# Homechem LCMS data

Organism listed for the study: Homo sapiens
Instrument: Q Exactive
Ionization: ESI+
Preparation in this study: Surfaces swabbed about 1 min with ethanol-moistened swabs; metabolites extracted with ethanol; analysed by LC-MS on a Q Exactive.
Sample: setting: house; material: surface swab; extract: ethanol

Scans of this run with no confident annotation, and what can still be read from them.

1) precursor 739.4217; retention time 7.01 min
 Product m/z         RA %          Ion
      83.049            2     C5H7O+
     101.059            4    C5H9O2+
     111.044           14    C6H7O2+
     129.054            6    C6H9O3+
     169.085            3   C9H13O3+
     241.104            2 C10H18NaO5+
     259.154            3  C13H23O5+
     281.137            2
     369.152            5 C16H26NaO8+
     409.182            3 C19H30NaO8+
     441.209           18 C20H34NaO9+
     481.282           35
     521.308           20 C27H46NaO8+
     739.423          100 C37H64NaO13+ precursor
Result: Ion formula probably C37H64NaO13+. Another ion of the same compound would help confirm this. Estimated probability 0.56.

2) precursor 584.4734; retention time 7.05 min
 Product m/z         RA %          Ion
      85.101           44     C6H13+
      87.044           12    C4H7O2+
      89.060          100    C4H9O2+
      97.101            9     C7H13+
      99.117            5     C7H15+
     111.117            4     C8H15+
     117.091           14   C6H13O2+
     131.107            5   C7H15O2+
     133.086           13   C6H13O3+
     169.195            5    C12H25+
     177.112            9   C8H17O4+
     257.247           17  C16H33O2+
     301.274            8  C18H37O3+
Result: [M+NH4]+ of C30H62O9; a weak lead is CCCCCCCCOCCOCCOCCOCCOCCOCCOCCOCCOCCCCCC or something close to it. Class: Organooxygen compounds. Estimated probability 0.52.

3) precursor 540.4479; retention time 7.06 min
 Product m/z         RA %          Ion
      83.086            5     C6H11+
      85.101           60     C6H13+
      87.044           14    C4H7O2+
      89.060          100
      97.101           12     C7H13+
      99.117            9     C7H15+
     111.117            8     C8H15+
     117.091           19   C6H13O2+
     133.086           22
     177.112            9
     213.221            7   C14H29O+
     221.137            5
     257.247            7  C16H33O2+
     301.273           17
Result: [M+NH4]+ of C28H58O8; a weak lead is CCCCCCCCCCCCCCOCCOCCOCCOCCOCCOCCOCCO or something close to it. Class: Organooxygen compounds. Estimated probability 0.52.
Chance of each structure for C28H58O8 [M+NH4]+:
CCCCCCCCCCCCCCOCCOCCOCCOCCOCCOCCOCCO: 0.16
CCCCCCCCCCCCOCC(C)OCC(C)OCCOCCOCCOCCOCCO: 0.06
something else: 0.78
